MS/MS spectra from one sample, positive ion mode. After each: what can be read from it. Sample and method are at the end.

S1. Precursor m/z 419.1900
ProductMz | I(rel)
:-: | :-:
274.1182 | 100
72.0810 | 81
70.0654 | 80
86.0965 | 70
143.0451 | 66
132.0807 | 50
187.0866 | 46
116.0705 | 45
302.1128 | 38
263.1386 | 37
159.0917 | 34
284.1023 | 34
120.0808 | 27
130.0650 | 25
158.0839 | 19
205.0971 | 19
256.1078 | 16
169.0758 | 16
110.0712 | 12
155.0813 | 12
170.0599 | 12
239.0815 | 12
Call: [M+H]+ of C20H26N4O6; a weak lead is CC(C)C(NC(=O)C(Cc1c[nH]c2ccccc12)NC(=O)C(N)CC(=O)O)C(=O)O or something close to it. Class: Polypeptides. tR 2.0 min.
Structure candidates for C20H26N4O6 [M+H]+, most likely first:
  CC(C)C(NC(=O)C(Cc1c[nH]c2ccccc12)NC(=O)C(N)CC(=O)O)C(=O)O, p=0.58
  not listed, p=0.42
Peak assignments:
  302.1128 = C15H16N3O4+
  284.1023 = C15H14N3O3+
  274.1182 = C14H16N3O3+
  263.1386 = C14H19N2O3+
  256.1078 = C14H14N3O2+
  239.0815 = C14H11N2O2+
  205.0971 = C11H13N2O2+
  187.0866 = C11H11N2O+
  170.0599 = C11H8NO+
  169.0758 = C11H9N2+
  159.0917 = C10H11N2+
  158.0839 = C10H10N2+•
  155.0813 = C7H11N2O2+
  143.0451 = C5H7N2O3+
  132.0807 = C9H10N+
  130.0650 = C9H8N+
  120.0808 = C8H10N+
  116.0705 = C5H10NO2+
  110.0712 = C5H8N3+
  86.0965 = C5H12N+
  72.0810 = C4H10N+
  70.0654 = C4H8N+

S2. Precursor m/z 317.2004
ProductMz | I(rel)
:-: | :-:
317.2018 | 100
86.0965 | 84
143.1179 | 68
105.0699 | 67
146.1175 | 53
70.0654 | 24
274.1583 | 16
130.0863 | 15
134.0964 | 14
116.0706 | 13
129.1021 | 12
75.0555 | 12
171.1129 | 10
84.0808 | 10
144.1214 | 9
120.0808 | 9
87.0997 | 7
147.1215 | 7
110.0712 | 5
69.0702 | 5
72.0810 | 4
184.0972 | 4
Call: By mass alone: 171.1129 C8H15N2O2+, 146.1175 C7H16NO2+, 143.1179 C7H15N2O+, 134.0964 C9H12N+, 130.0863 C6H12NO2+, 129.1021 C6H13N2O+, 120.0808 C8H10N+, 116.0706 C5H10NO2+, 110.0712 C5H8N3+, 105.0699 C8H9+, 86.0965 C5H12N+, 84.0808 C5H10N+, 75.0555 C2H7N2O+, 72.0810 C4H10N+, 70.0654 C4H8N+, 69.0702 C5H9+. Commonly read as 86.0965 (leucine or isoleucine immonium), 70.0654 (proline immonium), though other structures fit. Candidate ion formulas, none certain: C14H29N4O2S+ 0.22. tR 2.3 min.

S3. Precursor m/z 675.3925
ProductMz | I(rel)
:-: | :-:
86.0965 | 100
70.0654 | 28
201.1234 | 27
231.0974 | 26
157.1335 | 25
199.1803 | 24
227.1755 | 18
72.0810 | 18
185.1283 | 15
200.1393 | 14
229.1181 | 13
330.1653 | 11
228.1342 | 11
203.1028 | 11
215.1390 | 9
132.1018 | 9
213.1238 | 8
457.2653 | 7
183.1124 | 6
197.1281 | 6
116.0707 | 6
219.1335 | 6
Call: C30H55N6O11+; most likely C30H54N6O11 as [M+H]+. No structure assigned. This scan alone may not settle the call. tR 1.9 min.
Peak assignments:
  330.1653 = C14H24N3O6+
  231.0974 = C9H15N2O5+
  229.1181 = C10H17N2O4+
  228.1342 = C10H18N3O3+
  227.1755 = C12H23N2O2+
  219.1335 = C9H19N2O4+
  215.1390 = C10H19N2O3+
  213.1238 = C10H17N2O3+
  203.1028 = C8H15N2O4+
  201.1234 = C9H17N2O3+
  200.1393 = C9H18N3O2+
  199.1803 = C11H23N2O+
  197.1281 = C10H17N2O2+
  185.1283 = C9H17N2O2+
  183.1124 = C9H15N2O2+
  157.1335 = C8H17N2O+
  132.1018 = C6H14NO2+
  116.0707 = C5H10NO2+
  86.0965 = C5H12N+
  72.0810 = C4H10N+
  70.0654 = C4H8N+

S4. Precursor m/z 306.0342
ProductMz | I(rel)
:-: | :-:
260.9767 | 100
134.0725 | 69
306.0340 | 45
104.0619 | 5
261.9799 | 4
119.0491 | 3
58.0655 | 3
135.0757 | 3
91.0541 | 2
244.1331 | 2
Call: Precursor loses C2H7N to 260.9767. Candidate ion formulas, none certain: C8H14NNaO8P+ 0.65; C15H13ClNO2S+ 0.31. If right, neutral C8H14NO8P, [M+Na]+. tR 2.2 min.

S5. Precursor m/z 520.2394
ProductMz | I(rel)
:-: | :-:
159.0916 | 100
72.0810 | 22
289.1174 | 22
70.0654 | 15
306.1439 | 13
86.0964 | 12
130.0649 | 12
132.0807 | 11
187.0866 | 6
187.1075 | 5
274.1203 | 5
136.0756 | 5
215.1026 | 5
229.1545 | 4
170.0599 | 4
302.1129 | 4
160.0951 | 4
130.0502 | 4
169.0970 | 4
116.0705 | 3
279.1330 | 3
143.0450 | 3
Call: Best ion formula, uncertain: C24H34N5O8+. tR 1.8 min.
Peak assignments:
  306.1439 = C15H20N3O4+
  302.1129 = C15H16N3O4+
  289.1174 = C15H17N2O4+
  229.1545 = C11H21N2O3+
  215.1026 = C9H15N2O4+
  187.1075 = C8H15N2O3+
  187.0866 = C11H11N2O+
  170.0599 = C11H8NO+
  159.0916 = C10H11N2+
  136.0756 = C8H10NO+
  132.0807 = C9H10N+
  130.0649 = C9H8N+
  86.0964 = C5H12N+
  72.0810 = C4H10N+
  70.0654 = C4H8N+

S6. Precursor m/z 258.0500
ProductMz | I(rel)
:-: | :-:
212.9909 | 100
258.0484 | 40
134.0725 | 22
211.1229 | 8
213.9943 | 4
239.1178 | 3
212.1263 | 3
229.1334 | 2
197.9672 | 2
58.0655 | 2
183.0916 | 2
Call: Best ion formula, uncertain: C11H17BrNO+. tR 2.0 min.
Peak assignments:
  258.0484 = C11H17BrNO+ precursor
  212.9909 = C9H10BrO+ loss of C2H7N
  134.0725 = C9H10O+•

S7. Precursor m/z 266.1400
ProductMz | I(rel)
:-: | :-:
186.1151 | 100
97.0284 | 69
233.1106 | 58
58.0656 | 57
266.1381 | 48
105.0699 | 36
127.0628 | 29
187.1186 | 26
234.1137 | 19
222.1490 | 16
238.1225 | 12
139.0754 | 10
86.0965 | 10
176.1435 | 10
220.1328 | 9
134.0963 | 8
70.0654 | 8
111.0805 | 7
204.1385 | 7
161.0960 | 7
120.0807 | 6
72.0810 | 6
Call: By mass alone: 134.0963 C9H12N+, 120.0807 C8H10N+, 111.0805 C7H11O+, 105.0699 C8H9+, 97.0284 C5H5O2+, 86.0965 C5H12N+, 72.0810 C4H10N+, 70.0654 C4H8N+, 58.0656 C3H8N+. tR 2.2 min.

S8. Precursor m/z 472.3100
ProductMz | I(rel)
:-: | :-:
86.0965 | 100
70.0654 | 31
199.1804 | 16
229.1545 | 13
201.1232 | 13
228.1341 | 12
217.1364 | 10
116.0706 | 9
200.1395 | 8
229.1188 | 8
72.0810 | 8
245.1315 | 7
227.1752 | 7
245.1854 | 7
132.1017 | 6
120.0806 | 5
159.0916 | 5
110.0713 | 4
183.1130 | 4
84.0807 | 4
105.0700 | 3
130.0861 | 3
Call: Best ion formula, uncertain: C22H42N5O6+. This scan alone may not settle the call. tR 2.3 min.
Peak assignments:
  245.1854 = C12H25N2O3+
  245.1315 = C19H17+
  229.1545 = C11H21N2O3+
  229.1188 = C10H17N2O4+
  228.1341 = C10H18N3O3+
  227.1752 = C12H23N2O2+
  201.1232 = C9H17N2O3+
  200.1395 = C9H18N3O2+
  199.1804 = C11H23N2O+
  183.1130 = C9H15N2O2+
  159.0916 = C10H11N2+
  132.1017 = C6H14NO2+
  120.0806 = C8H10N+
  116.0706 = C5H10NO2+
  110.0713 = C5H8N3+
  86.0965 = C5H12N+
  72.0810 = C4H10N+
  70.0654 = C4H8N+

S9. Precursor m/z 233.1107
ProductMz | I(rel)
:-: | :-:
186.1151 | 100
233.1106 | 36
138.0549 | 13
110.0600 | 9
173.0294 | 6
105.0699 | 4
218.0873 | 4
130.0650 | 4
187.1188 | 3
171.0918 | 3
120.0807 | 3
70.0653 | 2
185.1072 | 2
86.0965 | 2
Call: Candidate ion formulas, none certain: C13H17N2S+ 0.51. If right, neutral C13H16N2S, [M+H]+. tR 2.2 min.

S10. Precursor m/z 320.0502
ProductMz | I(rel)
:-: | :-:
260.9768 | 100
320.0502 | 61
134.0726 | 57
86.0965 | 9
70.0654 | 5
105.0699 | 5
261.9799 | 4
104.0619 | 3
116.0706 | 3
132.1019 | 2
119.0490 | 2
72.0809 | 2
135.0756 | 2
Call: Precursor loses C3H9N to 260.9768. By mass alone: 86.0965 C5H12N+. Candidate ion formulas, none certain: C16H15ClNO2S+ 0.48; C9H16NNaO8P+ 0.46. tR 2.3 min.

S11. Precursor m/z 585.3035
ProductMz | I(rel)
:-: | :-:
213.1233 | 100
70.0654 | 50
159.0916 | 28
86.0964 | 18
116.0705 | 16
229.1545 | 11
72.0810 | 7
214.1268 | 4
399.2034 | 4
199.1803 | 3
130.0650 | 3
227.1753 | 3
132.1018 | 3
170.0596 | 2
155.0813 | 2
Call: By mass alone: 159.0916 C10H11N2+, 116.0705 C5H10NO2+, 86.0964 C5H12N+, 72.0810 C4H10N+, 70.0654 C4H8N+. Commonly read as 159.0916 (tryptophan immonium), 86.0964 (leucine or isoleucine immonium), 70.0654 (proline immonium), though other structures fit. tR 2.3 min.

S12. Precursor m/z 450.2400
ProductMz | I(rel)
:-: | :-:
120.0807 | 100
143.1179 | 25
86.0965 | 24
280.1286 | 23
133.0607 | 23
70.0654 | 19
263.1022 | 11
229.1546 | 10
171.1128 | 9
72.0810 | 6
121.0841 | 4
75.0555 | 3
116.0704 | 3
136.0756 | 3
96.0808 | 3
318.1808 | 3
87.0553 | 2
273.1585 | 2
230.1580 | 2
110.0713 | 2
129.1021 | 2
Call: By mass alone: 171.1128 C8H15N2O2+, 143.1179 C7H15N2O+, 120.0807 C8H10N+, 86.0965 C5H12N+, 72.0810 C4H10N+, 70.0654 C4H8N+. Commonly read as 120.0807 (phenylalanine immonium), 86.0965 (leucine or isoleucine immonium), 70.0654 (proline immonium), though other structures fit. tR 2.0 min.

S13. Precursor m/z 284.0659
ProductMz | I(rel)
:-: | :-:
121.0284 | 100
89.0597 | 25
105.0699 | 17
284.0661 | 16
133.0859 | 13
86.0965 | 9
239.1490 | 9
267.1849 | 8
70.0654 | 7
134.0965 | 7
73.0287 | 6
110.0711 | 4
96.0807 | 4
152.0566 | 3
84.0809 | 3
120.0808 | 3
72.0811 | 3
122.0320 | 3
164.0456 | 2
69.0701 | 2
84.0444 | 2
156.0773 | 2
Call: By mass alone: 133.0859 C6H13O3+, 105.0699 C8H9+, 89.0597 C4H9O2+, 73.0287 C3H5O2+, 70.0654 C4H8N+. Commonly read as 89.0597 (polyethylene glycol unit), though other structures fit. Candidate ion formulas, none certain: C14H10N3O4+ 0.28. tR 2.3 min.

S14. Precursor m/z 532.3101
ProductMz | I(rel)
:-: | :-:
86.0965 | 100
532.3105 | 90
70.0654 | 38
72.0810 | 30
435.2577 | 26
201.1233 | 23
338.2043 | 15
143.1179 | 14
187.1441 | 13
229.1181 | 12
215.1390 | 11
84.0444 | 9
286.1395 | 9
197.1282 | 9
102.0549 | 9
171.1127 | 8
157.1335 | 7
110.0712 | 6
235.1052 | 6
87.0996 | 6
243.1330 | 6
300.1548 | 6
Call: C25H43N5NaO6+; most likely C25H43N5O6 as [M+Na]+. No structure assigned. tR 1.9 min.
Peak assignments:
  532.3105 = C25H43N5NaO6+ precursor
  435.2577 = C20H36N4NaO5+ loss of C5H7NO
  300.1548 = C13H22N3O5+
  286.1395 = C12H20N3O5+
  243.1330 = C11H19N2O4+
  235.1052 = C10H16N2NaO3+
  229.1181 = C10H17N2O4+
  215.1390 = C10H19N2O3+
  201.1233 = C9H17N2O3+
  197.1282 = C10H17N2O2+
  187.1441 = C9H19N2O2+
  171.1127 = C8H15N2O2+
  157.1335 = C8H17N2O+
  143.1179 = C7H15N2O+
  110.0712 = C5H8N3+
  102.0549 = C4H8NO2+
  86.0965 = C5H12N+
  84.0444 = C4H6NO+
  72.0810 = C4H10N+
  70.0654 = C4H8N+

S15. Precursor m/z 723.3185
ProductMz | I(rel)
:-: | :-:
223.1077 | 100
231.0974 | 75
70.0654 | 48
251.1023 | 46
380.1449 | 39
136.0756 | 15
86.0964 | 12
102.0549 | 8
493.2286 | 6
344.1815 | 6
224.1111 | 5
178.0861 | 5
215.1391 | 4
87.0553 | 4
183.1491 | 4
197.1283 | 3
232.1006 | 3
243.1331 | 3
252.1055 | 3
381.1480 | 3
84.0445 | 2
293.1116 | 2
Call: By mass alone: 136.0756 C8H10NO+, 102.0549 C4H8NO2+, 86.0964 C5H12N+, 70.0654 C4H8N+. Commonly read as 136.0756 (tyrosine immonium), 70.0654 (proline immonium), though other structures fit. tR 1.9 min.

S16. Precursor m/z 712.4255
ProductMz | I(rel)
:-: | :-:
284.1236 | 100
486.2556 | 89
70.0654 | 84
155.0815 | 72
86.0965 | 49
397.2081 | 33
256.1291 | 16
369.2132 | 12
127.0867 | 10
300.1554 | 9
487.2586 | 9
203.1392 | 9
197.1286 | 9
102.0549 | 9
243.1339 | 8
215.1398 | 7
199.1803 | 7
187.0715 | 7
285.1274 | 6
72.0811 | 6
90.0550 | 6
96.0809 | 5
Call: C33H58N7O10+; most likely C33H57N7O10 as [M+H]+. No structure assigned. tR 2.2 min.
Peak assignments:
  486.2556 = C21H36N5O8+
  284.1236 = C12H18N3O5+
  256.1291 = C11H18N3O4+
  243.1339 = C11H19N2O4+
  215.1398 = C10H19N2O3+
  203.1392 = C9H19N2O3+
  199.1803 = C11H23N2O+
  197.1286 = C10H17N2O2+
  187.0715 = C7H11N2O4+
  155.0815 = C7H11N2O2+
  127.0867 = C6H11N2O+
  102.0549 = C4H8NO2+
  96.0809 = C6H10N+
  90.0550 = C3H8NO2+
  86.0965 = C5H12N+
  72.0811 = C4H10N+
  70.0654 = C4H8N+

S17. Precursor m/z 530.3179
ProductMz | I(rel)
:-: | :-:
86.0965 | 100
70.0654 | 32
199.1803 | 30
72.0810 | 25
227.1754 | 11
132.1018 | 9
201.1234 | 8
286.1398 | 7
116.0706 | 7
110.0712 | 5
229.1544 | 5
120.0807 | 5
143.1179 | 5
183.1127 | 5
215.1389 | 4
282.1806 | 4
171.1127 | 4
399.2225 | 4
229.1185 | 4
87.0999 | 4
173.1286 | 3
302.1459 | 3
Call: C24H44N5O8+; most likely C24H43N5O8 as [M+H]+. No structure assigned. This scan alone may not settle the call. tR 2.1 min.
Peak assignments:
  286.1398 = C12H20N3O5+
  282.1806 = C14H24N3O3+
  229.1544 = C11H21N2O3+
  227.1754 = C12H23N2O2+
  215.1389 = C10H19N2O3+
  201.1234 = C9H17N2O3+
  199.1803 = C11H23N2O+
  183.1127 = C9H15N2O2+
  143.1179 = C7H15N2O+
  132.1018 = C6H14NO2+
  120.0807 = C8H10N+
  116.0706 = C5H10NO2+
  110.0712 = C5H8N3+
  86.0965 = C5H12N+
  72.0810 = C4H10N+
  70.0654 = C4H8N+

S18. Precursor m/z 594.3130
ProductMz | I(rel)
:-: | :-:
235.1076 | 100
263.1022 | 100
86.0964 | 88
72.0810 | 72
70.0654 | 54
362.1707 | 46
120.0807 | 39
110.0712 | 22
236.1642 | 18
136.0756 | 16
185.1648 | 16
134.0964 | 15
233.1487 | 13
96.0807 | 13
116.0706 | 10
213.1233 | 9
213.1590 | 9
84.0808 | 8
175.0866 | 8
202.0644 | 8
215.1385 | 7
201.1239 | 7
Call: Best ion formula, uncertain: C28H44N5O9+. tR 2.2 min.
Structure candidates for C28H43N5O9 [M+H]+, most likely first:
  CC(C)CC(NC(=O)C(NC(=O)C(N)CCC(=O)O)C(C)C)C(=O)NC(Cc1ccccc1)C(=O)NC(CO)C(=O)O, p=0.07
  CC(C)CC(NC(=O)C(Cc1ccccc1)NC(=O)C(CC(=O)O)NC(=O)C(N)C(C)C)C(=O)NC(C(=O)O)C(C)O (in silico), p=0.05
  not listed, p=0.88
Peak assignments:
  362.1707 = C18H24N3O5+
  263.1022 = C13H15N2O4+
  236.1642 = C14H22NO2+
  235.1076 = C12H15N2O3+
  233.1487 = C10H21N2O4+
  215.1385 = C10H19N2O3+
  213.1590 = C11H21N2O2+
  213.1233 = C10H17N2O3+
  202.0644 = C15H8N+
  201.1239 = C9H17N2O3+
  185.1648 = C10H21N2O+
  175.0866 = C10H11N2O+
  136.0756 = C8H10NO+
  134.0964 = C9H12N+
  120.0807 = C8H10N+
  116.0706 = C5H10NO2+
  110.0712 = C5H8N3+
  96.0807 = C6H10N+
  86.0964 = C5H12N+
  84.0808 = C5H10N+
  72.0810 = C4H10N+
  70.0654 = C4H8N+

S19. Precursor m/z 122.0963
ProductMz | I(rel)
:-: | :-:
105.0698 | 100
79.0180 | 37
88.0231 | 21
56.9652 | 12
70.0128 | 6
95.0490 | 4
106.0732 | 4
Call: Best ion formula, uncertain: C8H12N+. Another ion of the same compound would help confirm this. tR 2.0 min.
Peak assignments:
  105.0698 = C8H9+ loss of NH3

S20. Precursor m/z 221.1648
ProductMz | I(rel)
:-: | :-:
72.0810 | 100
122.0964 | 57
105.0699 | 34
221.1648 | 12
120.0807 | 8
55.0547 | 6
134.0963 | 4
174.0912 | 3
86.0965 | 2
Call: [M+H]+ of C13H20N2O, probably 2-amino-3-methyl-N-(2-phenylethyl)butanamide, CC(C)C(N)C(=O)NCCc1ccccc1. tR 2.1 min.
Structure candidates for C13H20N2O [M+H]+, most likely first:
  2-amino-3-methyl-N-(2-phenylethyl)butanamide, CC(C)C(N)C(=O)NCCc1ccccc1, p=0.70
  not listed, p=0.30
Peak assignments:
  221.1648 = C13H21N2O+ precursor
  134.0963 = C9H12N+ loss of C4H9NO
  122.0964 = C8H12N+ (piece *NCCc1ccccc1)
  120.0807 = C8H10N+ (piece *NCCc1ccccc1)
  105.0699 = C8H9+ (piece *CCc1ccccc1)
  72.0810 = C4H10N+ valine immonium
  55.0547 = C4H7+

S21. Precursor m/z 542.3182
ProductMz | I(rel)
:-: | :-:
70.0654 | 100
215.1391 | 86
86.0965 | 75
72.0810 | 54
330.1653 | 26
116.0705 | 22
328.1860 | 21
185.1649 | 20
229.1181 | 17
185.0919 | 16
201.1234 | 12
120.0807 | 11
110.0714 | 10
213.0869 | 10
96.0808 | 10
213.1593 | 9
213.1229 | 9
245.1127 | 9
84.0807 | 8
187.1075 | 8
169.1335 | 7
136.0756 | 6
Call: [M+H]+ of C25H43N5O8; a weak lead is CC(C)CC(N)C(=O)NC(CC(=O)O)C(=O)NC(C(=O)N1CCCC1C(=O)NC(C(=O)O)C(C)C)C(C)C or something close to it. tR 1.9 min.
Peak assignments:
  330.1653 = C14H24N3O6+
  328.1860 = C15H26N3O5+
  245.1127 = C10H17N2O5+
  229.1181 = C10H17N2O4+
  215.1391 = C10H19N2O3+
  213.1593 = C11H21N2O2+
  213.1229 = C10H17N2O3+
  213.0869 = C9H13N2O4+
  201.1234 = C9H17N2O3+
  187.1075 = C8H15N2O3+
  185.1649 = C10H21N2O+
  185.0919 = C8H13N2O3+
  169.1335 = C9H17N2O+
  136.0756 = C8H10NO+
  120.0807 = C8H10N+
  116.0705 = C5H10NO2+
  110.0714 = C5H8N3+
  96.0808 = C6H10N+
  86.0965 = C5H12N+
  84.0807 = C5H10N+
  72.0810 = C4H10N+
  70.0654 = C4H8N+

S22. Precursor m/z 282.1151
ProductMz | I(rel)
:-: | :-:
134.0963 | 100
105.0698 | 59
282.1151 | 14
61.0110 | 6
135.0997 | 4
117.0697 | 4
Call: C14H20NO3S+; most likely C14H19NO3S as [M+H]+. No structure assigned. tR 2.1 min.
Peak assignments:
  282.1151 = C14H20NO3S+ precursor
  134.0963 = C9H12N+
  105.0698 = C8H9+
  61.0110 = C2H5S+

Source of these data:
Source given for the study: environmental samples
Mass spectrometer: Q Exactive
Preparation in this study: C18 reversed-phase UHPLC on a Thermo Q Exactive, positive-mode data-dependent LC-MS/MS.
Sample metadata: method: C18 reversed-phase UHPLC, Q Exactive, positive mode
Data set: EMP 500 Metabolomics
Tags: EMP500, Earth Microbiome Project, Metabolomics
